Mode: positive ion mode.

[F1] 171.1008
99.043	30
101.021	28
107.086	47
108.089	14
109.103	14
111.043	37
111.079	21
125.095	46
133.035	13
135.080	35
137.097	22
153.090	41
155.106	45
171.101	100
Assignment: Tentative composition C9H15O3+. It comes off at 4.0 min.

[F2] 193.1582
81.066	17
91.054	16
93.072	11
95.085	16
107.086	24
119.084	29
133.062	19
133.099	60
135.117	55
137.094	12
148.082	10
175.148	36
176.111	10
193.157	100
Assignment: Neutral losses: H2O to 175.148, C4H8 to 137.094. Small ions: 135.117 C10H15+, 107.086 C8H11+, 91.054 C7H7+. Commonly read as 91.054 (benzyl or tropylium), though other structures fit. No confident formula. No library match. It comes off at 4.1 min.

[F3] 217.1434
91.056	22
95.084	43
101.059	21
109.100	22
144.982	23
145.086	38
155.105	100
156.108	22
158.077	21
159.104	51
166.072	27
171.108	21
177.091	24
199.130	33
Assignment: Tentative composition C11H21O4+. Some main peaks are unassigned, so the spectrum may be mixed. It comes off at 4.0 min.

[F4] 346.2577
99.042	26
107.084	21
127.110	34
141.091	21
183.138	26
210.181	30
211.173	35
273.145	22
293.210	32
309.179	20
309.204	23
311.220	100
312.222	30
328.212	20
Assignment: Tentative composition C18H36NO5+. This scan alone may not settle the call. Some main peaks are unassigned, so the spectrum may be mixed. It comes off at 4.1 min.

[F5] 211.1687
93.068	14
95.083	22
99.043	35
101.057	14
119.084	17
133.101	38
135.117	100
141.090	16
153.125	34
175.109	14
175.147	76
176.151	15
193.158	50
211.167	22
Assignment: The ion is C13H23O2+. This scan alone may not settle the call. It comes off at 4.1 min.

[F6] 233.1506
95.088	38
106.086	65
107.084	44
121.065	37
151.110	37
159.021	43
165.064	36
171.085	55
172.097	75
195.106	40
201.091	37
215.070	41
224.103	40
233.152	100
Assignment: The ion is C13H22NaO2+. Another ion of the same compound would help confirm this. Some main peaks are unassigned, so the spectrum may be mixed. It comes off at 4.0 min.

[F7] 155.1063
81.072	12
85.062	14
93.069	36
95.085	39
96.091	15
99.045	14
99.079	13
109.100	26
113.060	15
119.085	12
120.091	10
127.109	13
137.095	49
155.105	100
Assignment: Neutral losses: H2O to 137.095, C3H6 to 113.060, CH2O2 to 109.100, C2H4O2 to 95.085. Small ions: 109.100 C8H13+, 99.045 C5H7O2+, 95.085 C7H11+, 93.069 C7H9+. No confident formula. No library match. It comes off at 4.0 min.

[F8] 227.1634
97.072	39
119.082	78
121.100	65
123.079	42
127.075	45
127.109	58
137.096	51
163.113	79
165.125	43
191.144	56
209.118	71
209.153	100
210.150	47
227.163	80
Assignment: Tentative composition C13H23O3+. Some main peaks are unassigned, so the spectrum may be mixed. It comes off at 4.0 min.

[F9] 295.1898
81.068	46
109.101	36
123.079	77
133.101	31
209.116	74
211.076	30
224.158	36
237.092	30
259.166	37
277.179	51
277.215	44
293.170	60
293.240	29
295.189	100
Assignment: The ion is C17H27O4+. This scan alone may not settle the call. Some main peaks are unassigned, so the spectrum may be mixed. It comes off at 4.1 min.

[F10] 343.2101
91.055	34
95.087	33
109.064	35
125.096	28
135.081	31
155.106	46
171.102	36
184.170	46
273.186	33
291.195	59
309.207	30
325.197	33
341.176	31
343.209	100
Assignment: Tentative composition C18H31O6+. This scan alone may not settle the call. It comes off at 4.0 min.

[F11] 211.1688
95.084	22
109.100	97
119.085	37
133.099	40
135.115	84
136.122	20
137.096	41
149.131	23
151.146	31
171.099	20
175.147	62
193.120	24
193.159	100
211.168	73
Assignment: The ion is C13H23O2+. This scan alone may not settle the call. Some main peaks are unassigned, so the spectrum may be mixed. It comes off at 4.0 min.

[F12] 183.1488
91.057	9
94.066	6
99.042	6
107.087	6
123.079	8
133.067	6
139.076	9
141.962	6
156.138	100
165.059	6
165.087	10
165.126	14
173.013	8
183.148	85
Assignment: Tentative composition C10H19N2O+. It comes off at 4.0 min.
Peak formulas, by exact mass: m/z 94.066 C6H8N+ (loss of C4H11NO); m/z 123.079 C8H11O+ (loss of C2H8N2); m/z 156.138 C9H18NO+ (loss of HCN); m/z 183.148 precursor

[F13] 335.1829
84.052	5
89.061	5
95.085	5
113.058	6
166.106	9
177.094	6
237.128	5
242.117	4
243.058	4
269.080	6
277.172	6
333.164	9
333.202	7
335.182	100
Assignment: Tentative composition C17H28NaO5+. This scan alone may not settle the call. It comes off at 4.1 min.

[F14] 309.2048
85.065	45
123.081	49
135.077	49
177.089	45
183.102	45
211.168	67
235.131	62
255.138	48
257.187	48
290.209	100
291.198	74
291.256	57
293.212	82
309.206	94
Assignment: Tentative composition C18H29O4+. This scan alone may not settle the call. It comes off at 4.0 min.

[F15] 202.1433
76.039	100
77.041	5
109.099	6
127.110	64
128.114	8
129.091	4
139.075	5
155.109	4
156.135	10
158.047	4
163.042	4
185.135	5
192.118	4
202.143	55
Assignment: Tentatively Capryloylglycine, CCCCCCCC(=O)NCC(=O)O (C10H19NO3, [M+H]+). Likely class: Carboxylic acids and derivatives. This scan alone may not settle the call. It comes off at 4.0 min.
Peak formulas, by exact mass: m/z 76.039 C2H6NO2+ (loss of C8H14O); m/z 129.091 C7H13O2+ (loss of C3H7NO); m/z 139.075 C8H11O2+ (loss of C2H9NO); m/z 202.143 precursor
Chance of each structure for C10H19NO3 [M+H]+: Capryloylglycine, CCCCCCCC(=O)NCC(=O)O 0.52; none of these 0.48

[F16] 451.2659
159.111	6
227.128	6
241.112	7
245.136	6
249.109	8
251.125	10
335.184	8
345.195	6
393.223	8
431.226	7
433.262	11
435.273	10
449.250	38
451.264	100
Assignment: No confident formula. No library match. It comes off at 4.0 min.

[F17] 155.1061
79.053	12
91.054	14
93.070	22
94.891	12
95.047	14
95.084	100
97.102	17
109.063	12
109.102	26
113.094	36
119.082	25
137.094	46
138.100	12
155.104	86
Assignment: Neutral losses: C2H2O to 113.094, C2H4O2 to 95.084. Small ions: 109.102 C8H13+, 97.102 C7H13+, 93.070 C7H9+. No confident formula. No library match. It comes off at 4.1 min.

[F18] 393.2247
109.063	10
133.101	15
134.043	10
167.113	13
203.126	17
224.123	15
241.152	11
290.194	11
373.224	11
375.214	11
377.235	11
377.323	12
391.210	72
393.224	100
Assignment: Tentative composition C20H34NaO6+. It comes off at 4.1 min.

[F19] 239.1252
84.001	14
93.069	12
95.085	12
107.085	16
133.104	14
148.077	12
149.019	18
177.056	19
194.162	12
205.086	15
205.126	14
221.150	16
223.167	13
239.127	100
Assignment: The ion is C11H20NaO4+. Another ion of the same compound would help confirm this. Some main peaks are unassigned, so the spectrum may be mixed. It comes off at 4.1 min.

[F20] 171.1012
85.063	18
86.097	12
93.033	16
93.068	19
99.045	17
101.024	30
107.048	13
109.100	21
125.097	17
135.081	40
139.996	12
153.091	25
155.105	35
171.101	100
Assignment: Neutral losses: H2O to 153.091, 2 H2O to 135.081. Small ions: 125.097 C8H13O+, 101.024 C4H5O3+. No confident formula. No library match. It comes off at 4.1 min.

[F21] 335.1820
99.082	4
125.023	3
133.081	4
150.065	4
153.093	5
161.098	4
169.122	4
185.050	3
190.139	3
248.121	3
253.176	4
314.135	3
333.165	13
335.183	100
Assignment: Tentative composition C17H28NaO5+. This scan alone may not settle the call. It comes off at 4.1 min.

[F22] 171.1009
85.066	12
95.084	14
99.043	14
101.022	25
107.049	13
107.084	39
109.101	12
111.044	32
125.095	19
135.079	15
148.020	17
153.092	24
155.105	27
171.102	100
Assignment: The ion is C9H15O3+. This scan alone may not settle the call. It comes off at 4.1 min.

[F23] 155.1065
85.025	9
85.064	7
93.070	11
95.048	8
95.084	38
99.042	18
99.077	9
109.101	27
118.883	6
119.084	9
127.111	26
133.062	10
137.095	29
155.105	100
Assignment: Neutral losses: H2O to 137.095, CO to 127.111, CH2O2 to 109.101, C2H4O2 to 95.084. Small ions: 109.101 C8H13+, 93.070 C7H9+. No confident formula. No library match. It comes off at 4.1 min.

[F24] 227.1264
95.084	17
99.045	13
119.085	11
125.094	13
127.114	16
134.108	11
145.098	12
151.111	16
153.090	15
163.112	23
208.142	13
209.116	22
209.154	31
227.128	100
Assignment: The ion is C12H19O4+. This scan alone may not settle the call. It comes off at 4.0 min.

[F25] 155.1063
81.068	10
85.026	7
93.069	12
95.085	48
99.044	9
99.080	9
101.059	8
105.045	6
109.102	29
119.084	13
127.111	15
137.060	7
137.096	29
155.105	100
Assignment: Ion C9H15O2+, likely [M+H]+ of C9H14O2; structure open. It comes off at 4.0 min.
Peak formulas, by exact mass: m/z 93.069 C7H9+ (loss of C2H6O2); m/z 95.085 C7H11+ (loss of C2H4O2); m/z 99.044 C5H7O2+ (loss of C4H8); m/z 99.080 C6H11O+ (loss of C3H4O); m/z 101.059 C5H9O2+ (loss of C4H6); m/z 109.102 C8H13+ (loss of CH2O2); m/z 127.111 C8H15O+ (loss of CO); m/z 137.096 C9H13O+ (loss of H2O); m/z 155.105 precursor
Chance of each structure for C9H14O2 [M+H]+: 5-pentyl-3H-furan-2-one, CCCCCC1=CCC(=O)O1 0.20; 5-(3-methylbutyl)-3H-furan-2-one, CC(C)CCC1=CCC(=O)O1 0.04; none of these 0.76

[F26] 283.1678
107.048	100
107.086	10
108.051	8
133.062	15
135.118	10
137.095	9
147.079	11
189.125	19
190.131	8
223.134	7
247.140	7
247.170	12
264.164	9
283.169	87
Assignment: Small ions: 107.086 C8H11+. Formula candidates: C19H23O2+ (score 0.20, explains 33%). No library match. It comes off at 4.0 min.

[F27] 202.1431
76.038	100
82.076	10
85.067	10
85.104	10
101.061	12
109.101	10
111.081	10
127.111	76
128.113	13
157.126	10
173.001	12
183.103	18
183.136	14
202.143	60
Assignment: Ion C10H20NO3+, likely [M+H]+ of C10H19NO3; structure open. It comes off at 4.0 min.

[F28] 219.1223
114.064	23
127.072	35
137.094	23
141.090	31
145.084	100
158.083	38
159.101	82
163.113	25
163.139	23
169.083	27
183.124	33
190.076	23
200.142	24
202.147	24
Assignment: Tentative composition C10H19O5+. Some main peaks are unassigned, so the spectrum may be mixed. It comes off at 4.0 min.

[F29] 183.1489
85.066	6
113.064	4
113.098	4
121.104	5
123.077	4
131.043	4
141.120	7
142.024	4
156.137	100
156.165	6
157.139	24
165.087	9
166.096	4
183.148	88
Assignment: Ion C10H19N2O+, likely [M+H]+ of C10H18N2O; structure open. It comes off at 4.0 min.

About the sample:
Listed for the study as a whole: Homo sapiens, environmental samples
MS platform: maXis
Preparation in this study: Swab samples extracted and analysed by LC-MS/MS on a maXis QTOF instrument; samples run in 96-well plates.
Study design: Untargeted MS/MS of swabs from human skin (hand) and from surfaces in their homes (walls and floors of living room, bedroom, kitchen, bathroom) in Amazon cities. The design allows comparing body skin with house surfaces and surfaces between rooms and cities.
This injection: material: house floor surface
Study: Amazon skin and environmental samples
